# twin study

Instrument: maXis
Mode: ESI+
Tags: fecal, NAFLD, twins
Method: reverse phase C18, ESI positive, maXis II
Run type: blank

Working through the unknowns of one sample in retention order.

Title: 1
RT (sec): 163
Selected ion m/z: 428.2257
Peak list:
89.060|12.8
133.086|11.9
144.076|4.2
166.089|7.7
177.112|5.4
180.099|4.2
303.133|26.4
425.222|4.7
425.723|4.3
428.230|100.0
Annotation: Fragments with one fitting formula: 133.086 C6H13O3+, 89.060 C4H9O2+. Commonly read as 133.086 (polyethylene glycol unit), 89.060 (polyethylene glycol unit), though other structures fit.

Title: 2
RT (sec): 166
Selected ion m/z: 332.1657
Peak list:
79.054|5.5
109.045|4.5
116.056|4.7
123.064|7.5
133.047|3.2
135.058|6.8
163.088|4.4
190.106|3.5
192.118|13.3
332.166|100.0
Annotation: Likely formula C19H22FNO3 ([M+H]+, ion C19H23FNO3+).

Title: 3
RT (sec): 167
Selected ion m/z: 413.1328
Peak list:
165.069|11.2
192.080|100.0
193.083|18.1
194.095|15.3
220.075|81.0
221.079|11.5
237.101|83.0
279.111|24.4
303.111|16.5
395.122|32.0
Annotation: [M+H]+ of C21H20N2O7; best candidate, uncertain: carbamazepine N-glucuronide, O=C(O)C1OC(NC(=O)N2c3ccccc3C=Cc3ccccc32)C(O)C(O)C1O. Likely class: Benzazepines.
Peaks: 395.122 = C21H19N2O6+ (H2O lost); 303.111 = C19H15N2O2+; 279.111 = C17H15N2O2+; 237.101 = C15H13N2O+; 220.075 = C15H10NO+; 194.095 = C14H12N+; 192.080 = C14H10N+; 165.069 = C13H9+
Possible structures for C21H20N2O7 [M+H]+ (probability): carbamazepine N-glucuronide, O=C(O)C1OC(NC(=O)N2c3ccccc3C=Cc3ccccc32)C(O)C(O)C1O, p=54%; O=C(O)C1OC(O)C(NC(=O)N2c3ccccc3C=Cc3ccccc32)C(O)C1O (in silico), p=3%; none of these, p=43%

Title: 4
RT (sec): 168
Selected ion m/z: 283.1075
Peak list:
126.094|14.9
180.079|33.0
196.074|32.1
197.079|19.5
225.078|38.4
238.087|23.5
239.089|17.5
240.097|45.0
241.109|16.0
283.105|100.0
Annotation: Likely formula C16H14N2O3 ([M+H]+, ion C16H15N2O3+).

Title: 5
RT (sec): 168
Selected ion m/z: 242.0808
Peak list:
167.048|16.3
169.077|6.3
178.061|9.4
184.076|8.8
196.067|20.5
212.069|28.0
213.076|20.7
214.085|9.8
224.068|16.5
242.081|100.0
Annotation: Mass differences fit CO to 214.085, CH2O to 212.069, C2H5NO2 to 167.048.

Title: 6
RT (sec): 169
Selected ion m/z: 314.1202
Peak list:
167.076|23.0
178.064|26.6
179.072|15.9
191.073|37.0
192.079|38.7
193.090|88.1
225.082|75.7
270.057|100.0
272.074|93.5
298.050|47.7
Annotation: Ranked ion formulas (unconfirmed): C18H20NO2S+ 0.63. If right, neutral C18H19NO2S, [M+H]+. If C18H20NO2S+: main product ions: 272.074 C15H14NO2S+, 270.057 C15H12NO2S+, 178.064 C13H8N+.

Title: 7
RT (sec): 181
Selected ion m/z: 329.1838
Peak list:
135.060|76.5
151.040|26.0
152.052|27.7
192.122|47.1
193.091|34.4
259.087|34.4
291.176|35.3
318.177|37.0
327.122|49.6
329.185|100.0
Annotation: Ion formula probably C17H26N2NaO3+. Another ion of the same compound would help confirm this. Some main peaks are unassigned, so the spectrum may be mixed.

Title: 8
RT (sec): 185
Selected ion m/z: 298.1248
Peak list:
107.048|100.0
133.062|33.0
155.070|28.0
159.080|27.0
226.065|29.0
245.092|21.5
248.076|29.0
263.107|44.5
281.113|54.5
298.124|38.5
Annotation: The ion is C18H20NOS+. A better scan would help confirm this. Some main peaks are unassigned, so the spectrum may be mixed.

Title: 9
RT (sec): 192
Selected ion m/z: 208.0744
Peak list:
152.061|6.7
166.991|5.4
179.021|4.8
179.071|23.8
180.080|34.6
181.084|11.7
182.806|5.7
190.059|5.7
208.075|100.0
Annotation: Likely formula C14H9NO ([M+H]+, ion C14H10NO+).
Peaks: 208.075 = C14H10NO+ (precursor); 180.080 = C13H10N+ (CO lost); 179.071 = C13H9N+•; 152.061 = C12H8+•
Possible structures for C14H9NO [M+H]+ (probability): 2H-Dibenz[b,f]azepin-2-one, O=c1ccc2nc3ccccc3ccc-2c1, p=41%; none of these, p=59%

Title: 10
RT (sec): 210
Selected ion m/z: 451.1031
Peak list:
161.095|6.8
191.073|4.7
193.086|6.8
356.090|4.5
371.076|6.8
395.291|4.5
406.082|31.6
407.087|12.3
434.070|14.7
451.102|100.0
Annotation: Mass differences fit CH3NO to 406.082.

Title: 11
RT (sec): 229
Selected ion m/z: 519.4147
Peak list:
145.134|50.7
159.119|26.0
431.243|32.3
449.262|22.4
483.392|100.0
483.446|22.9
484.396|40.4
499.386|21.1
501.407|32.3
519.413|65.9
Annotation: The ion is C31H55N2O4+. Some main peaks are unassigned, so the spectrum may be mixed.

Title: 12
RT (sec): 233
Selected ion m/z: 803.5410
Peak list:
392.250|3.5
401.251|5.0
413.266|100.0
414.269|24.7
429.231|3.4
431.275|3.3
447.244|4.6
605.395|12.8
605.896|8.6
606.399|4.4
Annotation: The ion is C48H76NaO8+. A better scan would help confirm this.

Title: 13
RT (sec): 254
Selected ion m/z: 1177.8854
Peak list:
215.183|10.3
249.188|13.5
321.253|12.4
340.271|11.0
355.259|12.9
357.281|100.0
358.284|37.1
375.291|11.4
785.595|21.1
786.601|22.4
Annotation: Ion formula probably C71H122N2O9P+.

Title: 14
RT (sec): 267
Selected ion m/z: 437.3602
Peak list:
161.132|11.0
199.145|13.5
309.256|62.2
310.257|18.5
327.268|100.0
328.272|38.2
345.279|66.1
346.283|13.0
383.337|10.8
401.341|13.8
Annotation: Likely formula C27H48O4 ([M+H]+, ion C27H49O4+). Some main peaks are unassigned, so the spectrum may be mixed.

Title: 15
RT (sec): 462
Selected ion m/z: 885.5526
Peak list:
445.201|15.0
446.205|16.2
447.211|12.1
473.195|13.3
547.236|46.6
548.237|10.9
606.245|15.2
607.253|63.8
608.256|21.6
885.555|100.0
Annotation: Ion formula probably C55H73N4O6+. Likely class: Tetrapyrroles and derivatives.
Peaks: 885.555 = C55H73N4O6+ (precursor); 607.253 = C35H35N4O6+; 606.245 = C35H34N4O6+•; 547.236 = C35H33NO5+•; 447.211 = C35H27+; 446.205 = C26H28N3O4+
Possible structures for C55H72N4O6 [M+H]+ (probability): Pheophytin-b, C=Cc1c(C)c2cc3nc(c4c5[nH]c(cc6nc(cc1[nH]2)C(C=O)=C6CC)c(C)c5C(=O)C4C(=O)OC)C(CCC(=O)OCC=C(C)CCCC(C)CCCC(C)CCCC(C)C)C3C, p=21%; C=CC1=C(C)c2cc3[nH]c(c4c5nc(cc6[nH]c(cc1n2)c(C=O)c6CC)C(C)=C5C(=O)C4C(=O)OC)C(CCC(=O)OCC=C(C)CCCC(C)CCCC(C)CCCC(C)C)C3C, p=12%; CCC1=C(C)c2cc3[nH]c(cc4nc(c5c6[nH]c(cc1n2)c(C)c6C(O)=C5C(=O)OC)C(CCC(=O)OCC=C(C)CCCC(C)CCCC(C)CCCC(C)C)=C4C)c(C)c3C(C)=O, p=4%; C=Cc1c(C=O)c2cc3nc(c4c5[nH]c(cc6nc(cc1[nH]2)C(C)=C6CC)c(C)c5C(=O)C4C(=O)OC)C(CCC(=O)OCC=C(C)CCCC(C)CCCC(C)CCCC(C)C)C3C, p=4%; CCC1=C(C)c2cc3[nH]c(cc4nc(c5c6[nH]c(cc1n2)c(C)c6C(=O)C=5C(=O)OC)C(CCC(=O)OCC=C(C)CCCC(C)CCCC(C)CCCC(C)C)=C4C)c(C)c3=C(C)O, p=3%; none of these, p=56%
